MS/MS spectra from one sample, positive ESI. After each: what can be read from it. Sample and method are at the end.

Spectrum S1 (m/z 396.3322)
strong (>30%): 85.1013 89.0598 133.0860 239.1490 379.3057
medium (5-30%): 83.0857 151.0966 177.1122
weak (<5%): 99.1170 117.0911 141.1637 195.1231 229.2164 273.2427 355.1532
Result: Tentatively 2-[2-[2-[2-(2-decoxyethoxy)ethoxy]ethoxy]ethoxy]ethanol, CCCCCCCCCCOCCOCCOCCOCCOCCO or a related isomer (C20H42O6, [M+NH4]+). Class: Organooxygen compounds. Observed at 305 s.
Fragment ions: 83.0857: C6H11+ | 85.1013: C6H13+ | 89.0598: C4H9O2+ | 99.1170: C7H15+ | 133.0860: C6H13O3+ | 141.1637: C10H21+ | 151.0966: C6H15O4+ | 177.1122: C8H17O4+ | 195.1231: C8H19O5+ | 239.1490: C10H23O6+ | 379.3057: C20H43O6+ loss of NH3
Possible structures for C20H42O6 [M+NH4]+ (probability): 2-[2-[2-[2-(2-decoxyethoxy)ethoxy]ethoxy]ethoxy]ethanol, CCCCCCCCCCOCCOCCOCCOCCOCCO 51% | CCCCC(C)CCCCOCCOCCOCCOCCOCCO 6% | CCCCCCC(C)CCOCCOCCOCCOCCOCCO 5% | CC(C)CCCCCCCOCCOCCOCCOCCOCCO 4% | CCCCCC(C)CCCOCCOCCOCCOCCOCCO 4% | other 30%

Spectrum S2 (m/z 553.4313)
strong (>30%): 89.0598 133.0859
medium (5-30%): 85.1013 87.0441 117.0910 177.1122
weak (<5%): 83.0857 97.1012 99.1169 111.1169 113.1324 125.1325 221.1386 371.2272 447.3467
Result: Likely formula C29H60O9 ([M+H]+, ion C29H61O9+). Observed at 327 s.
Fragment ions: 85.1013: C6H13+ | 87.0441: C4H7O2+ | 89.0598: C4H9O2+ | 117.0910: C6H13O2+ | 133.0859: C6H13O3+ | 177.1122: C8H17O4+
Possible structures for C29H60O9 [M+H]+ (probability): CCCCCCCCCCCC(C)OCCOCCOCCOCCOCCOCCOCCOCCO 14% | CCCCCCCCCCCCCOCCOCCOCCOCCOCCOCCOCCOCCO 11% | other 75%

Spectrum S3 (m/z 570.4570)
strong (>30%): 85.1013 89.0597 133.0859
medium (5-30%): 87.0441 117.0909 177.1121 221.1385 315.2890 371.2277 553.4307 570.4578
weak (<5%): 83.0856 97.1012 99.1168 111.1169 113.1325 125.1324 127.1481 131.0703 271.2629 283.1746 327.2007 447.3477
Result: Likely formula C29H60O9 ([M+NH4]+, ion C29H64NO9+). Class: Organooxygen compounds. Observed at 325 s.
Fragment ions: 85.1013: C6H13+ | 87.0441: C4H7O2+ | 89.0597: C4H9O2+ | 99.1168: C7H15+ | 111.1169: C8H15+ | 113.1325: C8H17+ | 117.0909: C6H13O2+ | 133.0859: C6H13O3+ | 177.1121: C8H17O4+ | 221.1385: C10H21O5+ | 371.2277: C16H35O9+ | 553.4307: C29H61O9+ loss of NH3 | 570.4578: C29H64NO9+ (precursor)
Possible structures for C29H60O9 [M+NH4]+ (probability): CCCCCCCCCCCCCOCCOCCOCCOCCOCCOCCOCCOCCO 24% | CCCCCCCCCCCCOCCOCCOCCOCCOCCOCCOCCOCCOC 4% | CC(C)CCCCCCCCCCOCCOCCOCCOCCOCCOCCOCCOCCO 3% | other 69%

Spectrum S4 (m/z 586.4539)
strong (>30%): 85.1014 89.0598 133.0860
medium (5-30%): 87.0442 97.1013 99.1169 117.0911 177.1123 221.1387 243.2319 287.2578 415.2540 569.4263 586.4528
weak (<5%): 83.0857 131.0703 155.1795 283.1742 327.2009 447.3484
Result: Tentatively CCCCCCCCCCCOCCOCCOCCOCCOCCOCCOCCOCCOCCO or a related isomer (C29H60O10, [M+NH4]+). Class: Organooxygen compounds. Observed at 313 s.
Fragment ions: 83.0857: C6H11+ | 85.1014: C6H13+ | 87.0442: C4H7O2+ | 89.0598: C4H9O2+ | 97.1013: C7H13+ | 99.1169: C7H15+ | 117.0911: C6H13O2+ | 133.0860: C6H13O3+ | 155.1795: C11H23+ | 177.1123: C8H17O4+ | 221.1387: C10H21O5+ | 243.2319: C15H31O2+ | 287.2578: C17H35O3+ | 415.2540: C18H39O10+ | 569.4263: C29H61O10+ loss of NH3 | 586.4528: C29H64NO10+ (precursor)
Possible structures for C29H60O10 [M+NH4]+ (probability): CCCCCCCCCCCOCCOCCOCCOCCOCCOCCOCCOCCOCCO 60% | other 40%

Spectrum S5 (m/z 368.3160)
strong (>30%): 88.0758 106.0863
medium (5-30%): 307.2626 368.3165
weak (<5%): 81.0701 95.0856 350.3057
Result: Likely the lipid FA 18:2 amide of diethanolamine (C22H41NO3, [M+H]+). Observed at 323 s.
Fragment ions: 88.0758: C4H10NO+ | 106.0863: C4H12NO2+ | 307.2626: C20H35O2+ loss of C2H7NO | 368.3165: C22H42NO3+ (precursor)

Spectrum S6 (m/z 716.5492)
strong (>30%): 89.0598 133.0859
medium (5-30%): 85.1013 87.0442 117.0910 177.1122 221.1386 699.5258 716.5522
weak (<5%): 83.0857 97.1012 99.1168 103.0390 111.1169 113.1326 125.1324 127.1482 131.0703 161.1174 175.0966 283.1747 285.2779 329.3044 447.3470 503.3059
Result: Tentatively CCCCCCCCCCCCCCOCCOCCOCCOCCOCCOCCOCCOCCOCCOCCOCCO or a related isomer (C36H74O12, [M+NH4]+). Class: Organooxygen compounds. Observed at 332 s.
Fragment ions: 83.0857: C6H11+ | 85.1013: C6H13+ | 87.0442: C4H7O2+ | 89.0598: C4H9O2+ | 117.0910: C6H13O2+ | 133.0859: C6H13O3+ | 177.1122: C8H17O4+ | 221.1386: C10H21O5+ | 329.3044: C20H41O3+ | 699.5258: C36H75O12+ loss of NH3 | 716.5522: C36H78NO12+ (precursor)
Possible structures for C36H74O12 [M+NH4]+ (probability): CCCCCCCCCCCCCCOCCOCCOCCOCCOCCOCCOCCOCCOCCOCCOCCO 69% | other 31%

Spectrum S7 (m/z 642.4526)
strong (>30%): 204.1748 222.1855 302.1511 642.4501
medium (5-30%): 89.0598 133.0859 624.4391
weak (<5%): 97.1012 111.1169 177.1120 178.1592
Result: Tentative formulas, best first: C42H60NO4+ (95% of fragment height); C34H64N3O6S+ (97% of fragment height). If right, neutral C42H59NO4, [M+H]+. If C42H60NO4+: peaks explained: 624.4391 C42H58NO3+, 222.1855 C14H24NO+, 204.1748 C14H22N+. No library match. Observed at 311 s.

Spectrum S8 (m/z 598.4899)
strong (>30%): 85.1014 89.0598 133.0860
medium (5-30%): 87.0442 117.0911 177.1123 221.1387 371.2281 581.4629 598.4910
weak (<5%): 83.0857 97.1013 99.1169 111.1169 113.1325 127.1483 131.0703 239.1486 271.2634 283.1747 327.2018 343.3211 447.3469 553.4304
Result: Tentatively CCCCCCCCCCCCCCCOCCOCCOCCOCCOCCOCCOCCOCCO or a related isomer (C31H64O9, [M+NH4]+). Class: Organooxygen compounds. Observed at 337 s.
Fragment ions: 83.0857: C6H11+ | 85.1014: C6H13+ | 87.0442: C4H7O2+ | 97.1013: C7H13+ | 99.1169: C7H15+ | 117.0911: C6H13O2+ | 283.1747: C12H27O7+ | 371.2281: C16H35O9+ | 581.4629: C31H65O9+ loss of NH3 | 598.4910: C31H68NO9+ (precursor)
Possible structures for C31H64O9 [M+NH4]+ (probability): CCCCCCCCCCCCCCCOCCOCCOCCOCCOCCOCCOCCOCCO 68% | other 32%

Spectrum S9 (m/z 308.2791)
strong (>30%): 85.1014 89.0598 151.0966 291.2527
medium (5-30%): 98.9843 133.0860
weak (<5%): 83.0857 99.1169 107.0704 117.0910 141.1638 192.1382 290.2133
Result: Tentatively 2-[2-(2-decoxyethoxy)ethoxy]ethanol, CCCCCCCCCCOCCOCCOCCO or a related isomer (C16H34O4, [M+NH4]+). Class: Organooxygen compounds. Observed at 307 s.
Fragment ions: 85.1014: C6H13+ | 99.1169: C7H15+ | 107.0704: C4H11O3+ | 151.0966: C6H15O4+ | 291.2527: C16H35O4+ loss of NH3
Possible structures for C16H34O4 [M+NH4]+ (probability): 2-[2-(2-decoxyethoxy)ethoxy]ethanol, CCCCCCCCCCOCCOCCOCCO 56% | 2-[2-[2-(8-methylnonoxy)ethoxy]ethoxy]ethanol, CC(C)CCCCCCCOCCOCCOCCO 11% | other 33%

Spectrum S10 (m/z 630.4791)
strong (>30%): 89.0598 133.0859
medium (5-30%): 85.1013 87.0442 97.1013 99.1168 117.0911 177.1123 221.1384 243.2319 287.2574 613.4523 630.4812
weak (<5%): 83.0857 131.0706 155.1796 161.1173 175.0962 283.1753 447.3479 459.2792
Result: Tentatively CCCCCCCCCCCOCCOCCOCCOCCOCCOCCOCCOCCOCCOCCO or a related isomer (C31H64O11, [M+NH4]+). Class: Organooxygen compounds. Observed at 314 s.
Fragment ions: 85.1013: C6H13+ | 87.0442: C4H7O2+ | 89.0598: C4H9O2+ | 97.1013: C7H13+ | 99.1168: C7H15+ | 117.0911: C6H13O2+ | 133.0859: C6H13O3+ | 155.1796: C11H23+ | 177.1123: C8H17O4+ | 221.1384: C10H21O5+ | 243.2319: C15H31O2+ | 287.2574: C17H35O3+ | 459.2792: C20H43O11+ | 613.4523: C31H65O11+ loss of NH3 | 630.4812: C31H68NO11+ (precursor)
Possible structures for C31H64O11 [M+NH4]+ (probability): CCCCCCCCCCCOCCOCCOCCOCCOCCOCCOCCOCCOCCOCCO 58% | other 42%

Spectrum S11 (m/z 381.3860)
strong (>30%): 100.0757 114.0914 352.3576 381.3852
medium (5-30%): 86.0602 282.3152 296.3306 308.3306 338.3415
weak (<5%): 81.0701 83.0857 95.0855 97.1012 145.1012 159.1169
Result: Tentative composition C24H49N2O+. Observed at 334 s.
Fragment ions: 86.0602: C4H8NO+ | 100.0757: C5H10NO+ | 114.0914: C6H12NO+ | 282.3152: C19H40N+ loss of C5H9NO | 296.3306: C20H42N+ loss of C4H7NO | 308.3306: C21H42N+ loss of C3H7NO | 338.3415: C22H44NO+ loss of C2H5N | 352.3576: C23H46NO+ loss of CH3N | 381.3852: C24H49N2O+ (precursor)

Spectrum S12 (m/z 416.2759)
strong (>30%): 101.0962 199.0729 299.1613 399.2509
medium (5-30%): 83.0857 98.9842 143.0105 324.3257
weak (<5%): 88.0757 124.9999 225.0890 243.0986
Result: Likely Tri(butoxyethyl)phosphate, CCCCOCCOP(=O)(OCCOCCCC)OCCOCCCC (C18H39O7P, [M+NH4]+). Observed at 318 s.
Fragment ions: 83.0857: C6H11+ | 98.9842: H4O4P+ | 101.0962: C6H13O+ | 124.9999: C2H6O4P+ | 143.0105: C2H8O5P+ | 199.0729: C6H16O5P+ | 299.1613: C12H28O6P+ | 399.2509: C18H40O7P+ loss of NH3
Possible structures for C18H39O7P [M+NH4]+ (probability): Tri(butoxyethyl)phosphate, CCCCOCCOP(=O)(OCCOCCCC)OCCOCCCC 80% | tris[2-(2-methylpropoxy)ethyl] phosphate, CC(C)COCCOP(=O)(OCCOCC(C)C)OCCOCC(C)C 8% | other 12%

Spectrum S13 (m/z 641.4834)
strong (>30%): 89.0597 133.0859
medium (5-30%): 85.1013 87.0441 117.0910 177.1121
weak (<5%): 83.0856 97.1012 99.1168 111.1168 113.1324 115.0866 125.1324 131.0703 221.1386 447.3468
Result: Tentatively C13-Alcohol-10-ethoxylate, CCCCCCCCCCCCCOCCOCCOCCOCCOCCOCCOCCOCCOCCOCCO or a related isomer (C33H68O11, [M+H]+). Observed at 326 s.
Fragment ions: 85.1013: C6H13+ | 87.0441: C4H7O2+ | 89.0597: C4H9O2+ | 111.1168: C8H15+ | 117.0910: C6H13O2+ | 133.0859: C6H13O3+ | 177.1121: C8H17O4+
Possible structures for C33H68O11 [M+H]+ (probability): C13-Alcohol-10-ethoxylate, CCCCCCCCCCCCCOCCOCCOCCOCCOCCOCCOCCOCCOCCOCCO 34% | CC(C)CCCCCCCCCCOCCOCCOCCOCCOCCOCCOCCOCCOCCOCCO 3% | other 63%

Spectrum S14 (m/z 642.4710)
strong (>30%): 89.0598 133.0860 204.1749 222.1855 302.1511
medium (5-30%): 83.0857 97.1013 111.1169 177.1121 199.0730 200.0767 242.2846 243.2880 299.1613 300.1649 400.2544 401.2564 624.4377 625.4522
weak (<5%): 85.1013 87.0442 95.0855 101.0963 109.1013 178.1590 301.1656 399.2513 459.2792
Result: Small ions: 111.1169 C8H15+, 97.1013 C7H13+, 89.0598 C4H9O2+, 83.0857 C6H11+. Commonly read as 89.0598 (polyethylene glycol unit), though other structures fit. Tentative formulas, best first: C32H69NO9P+ (91% of fragment height). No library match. Observed at 316 s.

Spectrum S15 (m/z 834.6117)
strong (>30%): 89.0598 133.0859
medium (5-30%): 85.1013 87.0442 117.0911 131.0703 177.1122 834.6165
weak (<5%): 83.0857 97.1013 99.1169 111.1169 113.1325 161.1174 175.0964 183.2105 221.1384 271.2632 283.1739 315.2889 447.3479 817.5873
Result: Tentatively CCCCCCCCCCCCCOCCOCCOCCOCCOCCOCCOCCOCCOCCOCCOCCOCCOCCOCCO or a related isomer (C41H84O15, [M+NH4]+). Class: Organooxygen compounds. Observed at 327 s.
Fragment ions: 85.1013: C6H13+ | 87.0442: C4H7O2+ | 89.0598: C4H9O2+ | 117.0911: C6H13O2+ | 131.0703: C6H11O3+ | 133.0859: C6H13O3+ | 177.1122: C8H17O4+ | 447.3479: C28H47O4+ | 834.6165: C41H88NO15+ (precursor)
Possible structures for C41H84O15 [M+NH4]+ (probability): CCCCCCCCCCCCCOCCOCCOCCOCCOCCOCCOCCOCCOCCOCCOCCOCCOCCOCCO 37% | CC(C)CCCCCCCCCCOCCOCCOCCOCCOCCOCCOCCOCCOCCOCCOCCOCCOCCOCCO 5% | other 58%

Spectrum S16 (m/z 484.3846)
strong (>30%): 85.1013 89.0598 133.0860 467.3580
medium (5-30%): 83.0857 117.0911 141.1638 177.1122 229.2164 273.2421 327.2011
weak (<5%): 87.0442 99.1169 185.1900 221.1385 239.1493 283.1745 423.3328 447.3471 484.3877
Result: Tentatively CCCCCCCCCCOCCOCCOCCOCCOCCOCCOCCO or a related isomer (C24H50O8, [M+NH4]+). Class: Organooxygen compounds. Observed at 307 s.
Fragment ions: 83.0857: C6H11+ | 85.1013: C6H13+ | 87.0442: C4H7O2+ | 89.0598: C4H9O2+ | 99.1169: C7H15+ | 117.0911: C6H13O2+ | 133.0860: C6H13O3+ | 141.1638: C10H21+ | 177.1122: C8H17O4+ | 221.1385: C10H21O5+ | 229.2164: C14H29O2+ | 283.1745: C12H27O7+ | 327.2011: C14H31O8+ | 467.3580: C24H51O8+ loss of NH3 | 484.3877: C24H54NO8+ (precursor)
Possible structures for C24H50O8 [M+NH4]+ (probability): CCCCCCCCCCOCCOCCOCCOCCOCCOCCOCCO 66% | other 34%

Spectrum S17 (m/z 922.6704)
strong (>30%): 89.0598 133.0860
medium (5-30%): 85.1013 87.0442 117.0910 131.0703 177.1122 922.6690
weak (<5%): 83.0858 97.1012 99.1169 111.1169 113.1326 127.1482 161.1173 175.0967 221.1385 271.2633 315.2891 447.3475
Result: Likely formula C45H92O17 ([M+NH4]+, ion C45H96NO17+). Observed at 324 s.
Fragment ions: 85.1013: C6H13+ | 87.0442: C4H7O2+ | 89.0598: C4H9O2+ | 111.1169: C8H15+ | 117.0910: C6H13O2+ | 131.0703: C6H11O3+ | 133.0860: C6H13O3+ | 177.1122: C8H17O4+ | 221.1385: C10H21O5+ | 447.3475: C28H47O4+ | 922.6690: C45H96NO17+ (precursor)
Possible structures for C45H92O17 [M+NH4]+ (probability): CCCCCCCCCCOCC(C)OCC(C)OCC(C)OCCOCCOCCOCCOCCOCCOCCOCCOCCOCCOCCOCCOCCO (in silico) 17% | other 83%

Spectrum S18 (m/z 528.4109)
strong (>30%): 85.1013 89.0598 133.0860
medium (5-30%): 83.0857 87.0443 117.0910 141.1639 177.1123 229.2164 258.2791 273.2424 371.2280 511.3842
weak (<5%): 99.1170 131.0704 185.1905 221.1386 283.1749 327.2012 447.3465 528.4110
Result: Tentatively CCCCCCCCCCOCCOCCOCCOCCOCCOCCOCCOCCO or a related isomer (C26H54O9, [M+NH4]+). Class: Organooxygen compounds. Observed at 306 s.
Fragment ions: 83.0857: C6H11+ | 85.1013: C6H13+ | 87.0443: C4H7O2+ | 89.0598: C4H9O2+ | 99.1170: C7H15+ | 117.0910: C6H13O2+ | 133.0860: C6H13O3+ | 141.1639: C10H21+ | 177.1123: C8H17O4+ | 221.1386: C10H21O5+ | 229.2164: C14H29O2+ | 258.2791: C16H36NO+ | 273.2424: C16H33O3+ | 371.2280: C16H35O9+ | 511.3842: C26H55O9+ loss of NH3 | 528.4110: C26H58NO9+ (precursor)
Possible structures for C26H54O9 [M+NH4]+ (probability): CCCCCCCCCCOCCOCCOCCOCCOCCOCCOCCOCCO 69% | other 31%

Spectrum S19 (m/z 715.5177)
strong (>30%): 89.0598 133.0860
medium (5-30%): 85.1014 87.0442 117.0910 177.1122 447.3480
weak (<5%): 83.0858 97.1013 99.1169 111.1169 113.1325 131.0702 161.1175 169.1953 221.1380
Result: Likely formula C36H74O13 ([M+H]+, ion C36H75O13+). Class: Organooxygen compounds. Observed at 320 s.
Fragment ions: 85.1014: C6H13+ | 87.0442: C4H7O2+ | 89.0598: C4H9O2+ | 99.1169: C7H15+ | 117.0910: C6H13O2+ | 133.0860: C6H13O3+ | 177.1122: C8H17O4+
Possible structures for C36H74O13 [M+H]+ (probability): CCCCCCCCCCCCOCCOCCOCCOCCOCCOCCOCCOCCOCCOCCOCCOCCO 30% | other 70%

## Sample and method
Sample origin: Amycolatopsis
MS platform: Q-Exactive
Preparation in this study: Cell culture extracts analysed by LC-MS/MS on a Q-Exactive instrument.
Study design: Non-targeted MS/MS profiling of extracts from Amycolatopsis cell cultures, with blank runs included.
This injection: material: cell culture extract; method: Q-Exactive LC-MS/MS
Project: Amycolatopsis Extracts
Accession: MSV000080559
